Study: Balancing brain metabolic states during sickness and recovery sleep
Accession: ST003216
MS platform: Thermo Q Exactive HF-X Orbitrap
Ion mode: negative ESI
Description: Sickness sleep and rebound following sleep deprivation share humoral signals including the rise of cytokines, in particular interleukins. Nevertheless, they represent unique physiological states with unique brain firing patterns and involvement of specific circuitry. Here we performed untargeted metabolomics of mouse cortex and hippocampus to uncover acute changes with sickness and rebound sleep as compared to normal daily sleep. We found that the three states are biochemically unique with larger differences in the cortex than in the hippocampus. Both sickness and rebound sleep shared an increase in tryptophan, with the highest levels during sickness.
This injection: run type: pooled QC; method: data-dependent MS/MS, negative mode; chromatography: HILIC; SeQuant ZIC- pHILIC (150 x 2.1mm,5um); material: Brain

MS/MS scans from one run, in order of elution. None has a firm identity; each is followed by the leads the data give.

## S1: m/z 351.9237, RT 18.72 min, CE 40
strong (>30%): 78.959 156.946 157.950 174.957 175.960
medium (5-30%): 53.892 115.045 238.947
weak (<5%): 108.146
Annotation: Reads as inorganic or metal-containing ion. Confidence 0.80.

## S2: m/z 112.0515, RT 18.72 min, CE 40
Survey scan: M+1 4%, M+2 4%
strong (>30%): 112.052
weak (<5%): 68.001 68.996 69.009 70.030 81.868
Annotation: Ion formula C4H6N3O-; adduct and structure open. Confidence 0.99.
Assigned peaks: m/z 68.001 C2N2O-•; m/z 69.009 C2HN2O- (loss of C2H5N); m/z 70.030 C3H4NO- (loss of CH2N2); m/z 112.052 precursor

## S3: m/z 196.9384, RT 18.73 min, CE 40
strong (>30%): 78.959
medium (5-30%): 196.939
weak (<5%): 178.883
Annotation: Likely Medronic acid, O=P(O)(O)CP(=O)(O)O (CH6O6P2, [M+Na-2H]-). Class: Organic phosphonic acids and derivatives. This ion alone may not settle the call. Confidence 0.76.
Assigned peaks: m/z 78.959 O3P- metaphosphate; m/z 196.939 precursor

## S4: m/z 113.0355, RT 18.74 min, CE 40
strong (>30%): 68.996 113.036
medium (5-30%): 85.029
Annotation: Likely formula C4H6N2O2 ([M-H]-, ion C4H5N2O2-). Much of the strong signal is not assigned to this ion. The spectrum may be mixed.

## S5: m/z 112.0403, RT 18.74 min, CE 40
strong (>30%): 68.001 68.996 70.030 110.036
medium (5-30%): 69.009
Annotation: Likely formula C5H7NO2 ([M-H]-, ion C5H6NO2-). The spectrum may be mixed.

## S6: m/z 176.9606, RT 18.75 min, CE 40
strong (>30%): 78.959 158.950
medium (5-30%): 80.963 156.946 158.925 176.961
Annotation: Reads as inorganic or metal-containing ion. Confidence 0.80.

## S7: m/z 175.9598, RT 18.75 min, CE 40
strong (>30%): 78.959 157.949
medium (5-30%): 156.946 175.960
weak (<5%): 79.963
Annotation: Ion formula probably CH5O6P2-. The selected precursor is its M+1 isotope peak.

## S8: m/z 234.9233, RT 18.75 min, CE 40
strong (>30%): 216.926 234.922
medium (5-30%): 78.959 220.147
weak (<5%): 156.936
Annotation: Reads as inorganic or metal-containing ion. Confidence 0.80. The spectrum may be mixed.

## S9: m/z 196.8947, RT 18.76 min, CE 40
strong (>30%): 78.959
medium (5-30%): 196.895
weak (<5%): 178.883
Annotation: Reads as inorganic or metal-containing ion. Confidence 0.80. The spectrum may be mixed.

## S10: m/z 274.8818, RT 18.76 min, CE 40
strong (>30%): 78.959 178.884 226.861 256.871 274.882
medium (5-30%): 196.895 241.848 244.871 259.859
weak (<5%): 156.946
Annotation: Reads as inorganic or metal-containing ion. Confidence 0.80.

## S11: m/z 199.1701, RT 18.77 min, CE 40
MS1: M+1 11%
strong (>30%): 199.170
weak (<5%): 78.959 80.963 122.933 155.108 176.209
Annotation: Ion formula C12H23O2-; adduct and structure open.

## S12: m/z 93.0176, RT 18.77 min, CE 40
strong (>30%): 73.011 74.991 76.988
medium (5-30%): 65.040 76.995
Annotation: Neutral losses: HF to 73.011. Formula: undetermined. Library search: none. The spectrum may be mixed.

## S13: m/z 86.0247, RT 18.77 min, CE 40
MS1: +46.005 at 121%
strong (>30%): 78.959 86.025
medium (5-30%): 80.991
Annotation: Ion formula C3H4NO2-; adduct and structure open. This ion alone may not settle the call.

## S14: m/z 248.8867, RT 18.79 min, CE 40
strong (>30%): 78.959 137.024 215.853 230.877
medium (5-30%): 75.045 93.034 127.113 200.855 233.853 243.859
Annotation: Reads as inorganic or metal-containing ion. Confidence 0.80.

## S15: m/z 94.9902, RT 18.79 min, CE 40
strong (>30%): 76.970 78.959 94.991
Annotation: Ion formula probably CH4O3P-. The spectrum may be mixed.
